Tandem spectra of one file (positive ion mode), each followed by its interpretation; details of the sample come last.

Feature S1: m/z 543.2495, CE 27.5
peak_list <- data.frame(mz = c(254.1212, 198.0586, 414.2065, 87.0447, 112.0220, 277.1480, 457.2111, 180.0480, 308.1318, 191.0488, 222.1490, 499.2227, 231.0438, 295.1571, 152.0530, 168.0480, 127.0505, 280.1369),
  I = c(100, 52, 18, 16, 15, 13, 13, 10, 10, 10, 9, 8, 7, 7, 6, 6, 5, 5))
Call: Precursor loses C5H7NO3 to 414.2065. Low-mass fragments fit 127.0505 C5H7N2O2+. Formula: undetermined. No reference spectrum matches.

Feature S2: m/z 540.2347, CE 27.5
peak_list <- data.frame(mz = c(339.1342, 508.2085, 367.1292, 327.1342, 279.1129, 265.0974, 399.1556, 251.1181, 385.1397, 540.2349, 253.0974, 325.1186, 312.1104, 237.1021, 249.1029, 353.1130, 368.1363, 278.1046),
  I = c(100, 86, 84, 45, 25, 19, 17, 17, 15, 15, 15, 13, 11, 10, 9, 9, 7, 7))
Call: Precursor loses CH4O to 508.2085. Candidate ion formulas, none certain: C28H34N3O8+ (97% of fragment height). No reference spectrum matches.

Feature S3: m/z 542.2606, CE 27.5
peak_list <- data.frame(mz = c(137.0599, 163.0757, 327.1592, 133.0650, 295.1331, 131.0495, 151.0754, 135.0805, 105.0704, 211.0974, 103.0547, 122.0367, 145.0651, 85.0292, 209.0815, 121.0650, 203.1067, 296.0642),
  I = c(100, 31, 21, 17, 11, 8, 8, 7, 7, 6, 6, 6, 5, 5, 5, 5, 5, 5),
  assignment = c("C8H9O2+", "C10H11O2+", NA, "C9H9O+", "C19H19O3+", "C9H7O+", "C9H11O2+", "C9H11O+", "C8H9+", "C11H15O4+", "C8H7+", NA, "C10H9O+", "C4H5O2+", "C11H13O4+", "C8H9O+", "C13H15O2+", NA))
Call: [M+NH4]+ of C26H36O11; a weak lead is Secoisolariciresinol monoglucoside, COc1cc(CC(CO)C(COC2OC(CO)C(O)C(O)C2O)Cc2ccc(O)c(OC)c2)ccc1O or something close to it. Class: Lignan glycosides.
Ranked candidates for C26H36O11 [M+NH4]+: Secoisolariciresinol monoglucoside, COc1cc(CC(CO)C(COC2OC(CO)C(O)C(O)C2O)Cc2ccc(O)c(OC)c2)ccc1O, p=0.22; COc1cc(CC(CO)C(CO)Cc2ccc(OC3OC(CO)C(O)C(O)C3O)c(OC)c2)ccc1O, p=0.03; other, p=0.75

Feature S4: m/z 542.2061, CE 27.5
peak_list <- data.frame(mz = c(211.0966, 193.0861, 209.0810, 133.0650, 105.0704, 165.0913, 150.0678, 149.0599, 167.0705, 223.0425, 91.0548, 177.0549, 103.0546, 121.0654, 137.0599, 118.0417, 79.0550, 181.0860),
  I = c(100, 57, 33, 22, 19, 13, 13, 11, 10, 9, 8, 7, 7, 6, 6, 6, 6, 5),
  assignment = c("C11H15O4+", "C11H13O3+", "C11H13O4+", "C9H9O+", "C8H9+", "C10H13O2+", "C9H10O2+•", "C9H9O2+", "C9H11O3+", "C11H11O3S+", "C7H7+", "C10H9O3+", "C8H7+", "C8H9O+", "C8H9O2+", NA, "C6H7+", "C10H13O3+"))
Call: Ion formula probably C25H36NO10S+.

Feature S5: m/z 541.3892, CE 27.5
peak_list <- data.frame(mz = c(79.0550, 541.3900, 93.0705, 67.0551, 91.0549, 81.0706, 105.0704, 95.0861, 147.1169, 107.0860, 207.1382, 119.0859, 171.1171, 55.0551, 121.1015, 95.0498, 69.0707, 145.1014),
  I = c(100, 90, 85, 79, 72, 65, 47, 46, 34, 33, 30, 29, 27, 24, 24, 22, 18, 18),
  assignment = c("C6H7+", "C34H53O5+ (precursor)", "C7H9+", "C5H7+", "C7H7+", "C6H9+", "C8H9+", "C7H11+", "C11H15+", "C8H11+", "C13H19O2+", "C9H11+", "C13H15+", "C4H7+", "C9H13+", "C6H7O+", "C5H9+", "C11H13+"))
Call: Ion formula probably C34H53O5+.

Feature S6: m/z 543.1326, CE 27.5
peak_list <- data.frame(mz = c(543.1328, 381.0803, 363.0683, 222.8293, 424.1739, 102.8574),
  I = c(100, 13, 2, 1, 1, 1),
  assignment = c("C21H28NaO15+ (precursor)", "C15H18NaO10+ loss of C6H10O5", "C15H16NaO9+ loss of C6H12O6", NA, NA, NA))
Call: Ion C21H28NaO15+, likely [M+Na]+ of C21H28O15; structure open.

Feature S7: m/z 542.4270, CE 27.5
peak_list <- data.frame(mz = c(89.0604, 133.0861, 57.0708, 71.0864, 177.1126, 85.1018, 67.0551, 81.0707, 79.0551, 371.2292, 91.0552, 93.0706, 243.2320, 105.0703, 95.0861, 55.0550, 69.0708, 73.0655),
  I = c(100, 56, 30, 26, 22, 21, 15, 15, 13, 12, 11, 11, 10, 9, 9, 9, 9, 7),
  assignment = c("C4H9O2+", "C6H13O3+", "C4H9+", "C5H11+", "C8H17O4+", "C6H13+", "C5H7+", "C6H9+", "C6H7+", "C16H35O9+ loss of C11H25N", "C7H7+", "C7H9+", "C15H31O2+", "C8H9+", "C7H11+", "C4H7+", "C5H9+", "C4H9O+"))
Call: [M+NH4]+ of C27H56O9; a weak lead is CCCCCCCCCCCOCCOCCOCCOCCOCCOCCOCCOCCO or something close to it. Class: Organooxygen compounds.
Ranked candidates for C27H56O9 [M+NH4]+: CCCCCCCCCCCOCCOCCOCCOCCOCCOCCOCCOCCO, p=0.42; other, p=0.58

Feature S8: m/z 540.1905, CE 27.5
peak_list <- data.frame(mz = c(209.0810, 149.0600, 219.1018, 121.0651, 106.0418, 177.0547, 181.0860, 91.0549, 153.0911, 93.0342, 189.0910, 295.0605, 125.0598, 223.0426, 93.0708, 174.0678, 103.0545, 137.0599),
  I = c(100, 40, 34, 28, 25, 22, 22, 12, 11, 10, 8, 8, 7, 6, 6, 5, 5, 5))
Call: Low-mass fragments fit 125.0598 C7H9O2+, 121.0651 C8H9O+, 103.0545 C8H7+. Formula: undetermined. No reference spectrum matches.

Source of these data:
Source given for the study: Rhynchosia volubilis
Instrument: Q Exactive
Title: Reference metabolome of Rhynchosia volubilis, several tissues, redundant spectra removed
